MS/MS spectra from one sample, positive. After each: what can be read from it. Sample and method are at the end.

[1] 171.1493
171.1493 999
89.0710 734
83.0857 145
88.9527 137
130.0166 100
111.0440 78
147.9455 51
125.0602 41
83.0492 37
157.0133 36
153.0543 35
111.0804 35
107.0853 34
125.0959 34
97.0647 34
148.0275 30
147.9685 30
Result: By mass alone: 89.0710 C3H9N2O+, 83.0857 C6H11+, 83.0492 C5H7O+. No confident formula. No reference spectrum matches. RT = 32 s

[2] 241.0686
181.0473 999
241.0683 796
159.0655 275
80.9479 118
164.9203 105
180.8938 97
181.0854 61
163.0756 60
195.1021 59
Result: By mass alone: 159.0655 C7H11O4+. No confident formula. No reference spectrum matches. RT = 36 s

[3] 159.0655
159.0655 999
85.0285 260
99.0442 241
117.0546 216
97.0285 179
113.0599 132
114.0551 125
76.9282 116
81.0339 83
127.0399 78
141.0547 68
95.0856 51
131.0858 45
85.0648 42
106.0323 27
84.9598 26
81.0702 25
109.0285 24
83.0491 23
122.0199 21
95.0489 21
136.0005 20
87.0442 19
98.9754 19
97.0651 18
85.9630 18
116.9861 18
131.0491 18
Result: By mass alone: 141.0547 C7H9O3+, 117.0546 C5H9O3+, 114.0551 C5H8NO2+, 113.0599 C6H9O2+, 99.0442 C5H7O2+, 97.0651 C6H9O+, 97.0285 C5H5O2+, 95.0489 C6H7O+, 87.0442 C4H7O2+, 85.0648 C5H9O+, 85.0285 C4H5O2+, 83.0491 C5H7O+, 81.0702 C6H9+, 81.0339 C5H5O+. No confident formula. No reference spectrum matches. RT = 44 s

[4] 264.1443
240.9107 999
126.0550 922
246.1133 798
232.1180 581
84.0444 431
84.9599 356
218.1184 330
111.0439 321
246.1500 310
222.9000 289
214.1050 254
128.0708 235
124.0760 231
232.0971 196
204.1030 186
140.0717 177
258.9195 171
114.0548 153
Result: By mass alone: 128.0708 C6H10NO2+, 114.0548 C5H8NO2+, 84.0444 C4H6NO+. No confident formula. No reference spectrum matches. RT = 46 s

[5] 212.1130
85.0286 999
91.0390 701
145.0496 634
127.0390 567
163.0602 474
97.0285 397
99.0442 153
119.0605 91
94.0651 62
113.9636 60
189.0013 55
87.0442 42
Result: By mass alone: 91.0390 C3H7O3+. No confident formula. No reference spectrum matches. RT = 47 s

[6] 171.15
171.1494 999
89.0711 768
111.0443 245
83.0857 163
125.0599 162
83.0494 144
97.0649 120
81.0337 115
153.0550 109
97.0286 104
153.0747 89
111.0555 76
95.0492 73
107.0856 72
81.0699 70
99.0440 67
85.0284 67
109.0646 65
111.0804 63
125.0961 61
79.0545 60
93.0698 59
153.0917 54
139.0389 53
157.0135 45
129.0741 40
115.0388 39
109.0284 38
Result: By mass alone: 125.0961 C8H13O+, 111.0804 C7H11O+, 97.0649 C6H9O+, 89.0711 C3H9N2O+, 83.0857 C6H11+, 83.0494 C5H7O+, 81.0699 C6H9+. No confident formula. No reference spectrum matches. RT = 50 s

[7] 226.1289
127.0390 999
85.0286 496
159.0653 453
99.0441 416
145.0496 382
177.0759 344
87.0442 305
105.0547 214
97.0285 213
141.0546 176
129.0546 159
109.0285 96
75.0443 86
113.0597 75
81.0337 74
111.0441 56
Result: By mass alone: 105.0547 C4H9O3+, 75.0443 C3H7O2+. No confident formula. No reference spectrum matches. RT = 54 s

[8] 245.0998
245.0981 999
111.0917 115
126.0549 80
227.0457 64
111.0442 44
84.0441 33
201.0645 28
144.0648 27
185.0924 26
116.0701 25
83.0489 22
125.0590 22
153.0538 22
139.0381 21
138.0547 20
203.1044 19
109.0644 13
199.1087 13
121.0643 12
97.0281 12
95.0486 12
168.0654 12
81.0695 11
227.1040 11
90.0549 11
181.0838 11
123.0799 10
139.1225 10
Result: By mass alone: 168.0654 C8H10NO3+, 138.0547 C7H8NO2+, 126.0549 C6H8NO2+, 111.0917 C6H11N2+, 97.0281 C5H5O2+, 90.0549 C3H8NO2+, 84.0441 C4H6NO+, 83.0489 C5H7O+, 81.0695 C6H9+. No confident formula. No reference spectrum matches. RT = 55 s

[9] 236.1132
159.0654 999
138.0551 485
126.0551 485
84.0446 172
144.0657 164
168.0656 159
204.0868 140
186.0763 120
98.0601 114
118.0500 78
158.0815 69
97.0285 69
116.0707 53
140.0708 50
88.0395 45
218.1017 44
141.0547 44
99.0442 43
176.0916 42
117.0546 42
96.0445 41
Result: By mass alone: 159.0654 C7H11O4+, 158.0815 C7H12NO3+, 144.0657 C6H10NO3+, 118.0500 C4H8NO3+, 116.0707 C5H10NO2+, 98.0601 C5H8NO+, 84.0446 C4H6NO+. No confident formula. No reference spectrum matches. RT = 55 s

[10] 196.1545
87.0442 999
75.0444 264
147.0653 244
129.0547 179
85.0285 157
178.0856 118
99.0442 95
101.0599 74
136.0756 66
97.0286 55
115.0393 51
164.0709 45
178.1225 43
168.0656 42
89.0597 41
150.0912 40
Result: No confident formula. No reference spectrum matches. RT = 59 s

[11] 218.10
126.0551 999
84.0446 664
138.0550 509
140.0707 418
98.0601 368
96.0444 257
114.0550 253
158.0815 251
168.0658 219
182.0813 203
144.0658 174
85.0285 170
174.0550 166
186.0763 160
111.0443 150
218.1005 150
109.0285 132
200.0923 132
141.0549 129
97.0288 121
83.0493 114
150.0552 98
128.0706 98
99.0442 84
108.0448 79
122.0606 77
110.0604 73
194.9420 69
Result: By mass alone: 144.0658 C6H10NO3+. No confident formula. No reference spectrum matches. RT = 61 s

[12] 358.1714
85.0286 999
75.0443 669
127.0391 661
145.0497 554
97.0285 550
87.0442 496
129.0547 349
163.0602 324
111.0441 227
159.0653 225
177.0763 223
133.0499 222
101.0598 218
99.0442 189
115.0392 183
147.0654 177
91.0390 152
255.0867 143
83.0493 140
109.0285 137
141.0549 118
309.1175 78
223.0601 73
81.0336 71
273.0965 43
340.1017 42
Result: By mass alone: 163.0602 C6H11O5+, 147.0654 C6H11O4+, 145.0497 C6H9O4+, 141.0549 C7H9O3+, 133.0499 C5H9O4+, 129.0547 C6H9O3+, 127.0391 C6H7O3+, 115.0392 C5H7O3+, 111.0441 C6H7O2+, 109.0285 C6H5O2+, 101.0598 C5H9O2+, 99.0442 C5H7O2+, 97.0285 C5H5O2+, 91.0390 C3H7O3+, 87.0442 C4H7O2+, 85.0286 C4H5O2+, 83.0493 C5H7O+, 81.0336 C5H5O+, 75.0443 C3H7O2+. No confident formula. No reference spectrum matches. RT = 62 s

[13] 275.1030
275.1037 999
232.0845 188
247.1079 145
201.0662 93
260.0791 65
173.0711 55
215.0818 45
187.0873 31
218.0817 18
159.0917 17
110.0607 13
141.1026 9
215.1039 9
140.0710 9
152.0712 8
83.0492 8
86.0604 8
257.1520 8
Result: By mass alone: 159.0917 C10H11N2+, 110.0607 C6H8NO+. No confident formula. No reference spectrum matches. RT = 64 s

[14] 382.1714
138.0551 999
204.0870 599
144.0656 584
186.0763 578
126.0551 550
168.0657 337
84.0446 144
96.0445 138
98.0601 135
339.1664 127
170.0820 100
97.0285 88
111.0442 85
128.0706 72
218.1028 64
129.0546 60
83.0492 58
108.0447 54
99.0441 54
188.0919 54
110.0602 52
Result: By mass alone: 168.0657 C8H10NO3+, 144.0656 C6H10NO3+, 138.0551 C7H8NO2+, 129.0546 C6H9O3+, 128.0706 C6H10NO2+, 126.0551 C6H8NO2+, 111.0442 C6H7O2+, 110.0602 C6H8NO+, 108.0447 C6H6NO+, 99.0441 C5H7O2+, 98.0601 C5H8NO+, 97.0285 C5H5O2+, 96.0445 C5H6NO+, 84.0446 C4H6NO+, 83.0492 C5H7O+. No confident formula. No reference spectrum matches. RT = 66 s

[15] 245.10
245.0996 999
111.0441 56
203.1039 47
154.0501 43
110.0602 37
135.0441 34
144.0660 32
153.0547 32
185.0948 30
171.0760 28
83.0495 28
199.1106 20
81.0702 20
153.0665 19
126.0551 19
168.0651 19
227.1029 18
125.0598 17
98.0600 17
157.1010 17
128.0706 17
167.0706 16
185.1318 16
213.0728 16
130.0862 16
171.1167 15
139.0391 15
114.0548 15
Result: By mass alone: 171.1167 C13H15+, 157.1010 C12H13+, 153.0665 C7H9N2O2+, 128.0706 C6H10NO2+, 126.0551 C6H8NO2+, 114.0548 C5H8NO2+, 110.0602 C6H8NO+, 98.0600 C5H8NO+, 83.0495 C5H7O+, 81.0702 C6H9+. No confident formula. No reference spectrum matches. RT = 67 s

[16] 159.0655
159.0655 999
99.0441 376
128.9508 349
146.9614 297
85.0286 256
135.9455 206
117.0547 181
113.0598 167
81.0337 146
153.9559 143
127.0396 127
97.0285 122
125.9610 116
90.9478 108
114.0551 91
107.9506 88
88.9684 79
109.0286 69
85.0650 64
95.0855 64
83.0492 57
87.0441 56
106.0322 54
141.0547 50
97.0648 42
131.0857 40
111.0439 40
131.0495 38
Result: By mass alone: 141.0547 C7H9O3+, 127.0396 C6H7O3+, 117.0547 C5H9O3+, 114.0551 C5H8NO2+, 113.0598 C6H9O2+, 111.0439 C6H7O2+, 99.0441 C5H7O2+, 97.0648 C6H9O+, 97.0285 C5H5O2+, 87.0441 C4H7O2+, 85.0650 C5H9O+, 85.0286 C4H5O2+, 83.0492 C5H7O+, 81.0337 C5H5O+. No confident formula. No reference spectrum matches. RT = 68 s

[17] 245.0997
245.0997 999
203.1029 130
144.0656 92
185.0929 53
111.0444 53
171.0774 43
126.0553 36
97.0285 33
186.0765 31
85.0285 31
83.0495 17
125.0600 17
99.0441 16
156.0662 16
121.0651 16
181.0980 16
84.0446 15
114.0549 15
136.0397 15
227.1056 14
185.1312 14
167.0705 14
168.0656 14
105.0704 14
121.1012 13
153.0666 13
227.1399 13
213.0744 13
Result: By mass alone: 168.0656 C8H10NO3+, 126.0553 C6H8NO2+, 121.1012 C9H13+, 121.0651 C8H9O+, 114.0549 C5H8NO2+, 105.0704 C8H9+, 84.0446 C4H6NO+, 83.0495 C5H7O+. No confident formula. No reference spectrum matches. RT = 72 s

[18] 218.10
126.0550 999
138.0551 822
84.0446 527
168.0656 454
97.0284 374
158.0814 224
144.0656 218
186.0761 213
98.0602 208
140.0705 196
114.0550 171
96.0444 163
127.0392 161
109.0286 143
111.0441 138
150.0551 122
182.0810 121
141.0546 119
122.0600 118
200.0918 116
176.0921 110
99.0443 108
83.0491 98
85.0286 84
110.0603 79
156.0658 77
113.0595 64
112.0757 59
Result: By mass alone: 144.0656 C6H10NO3+. No confident formula. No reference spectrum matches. RT = 73 s

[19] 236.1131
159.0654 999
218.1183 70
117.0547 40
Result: By mass alone: 159.0654 C7H11O4+. No confident formula. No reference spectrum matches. RT = 73 s

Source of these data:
Study organism: Coral reef
Setting: coral reef, Mo'orea (mesocosm incubation)
Material: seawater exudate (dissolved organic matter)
Dataset: IIN - Coral Reef Metabolites Moorea
Tags: GNPS, iin, coral reef, Moorea
MassIVE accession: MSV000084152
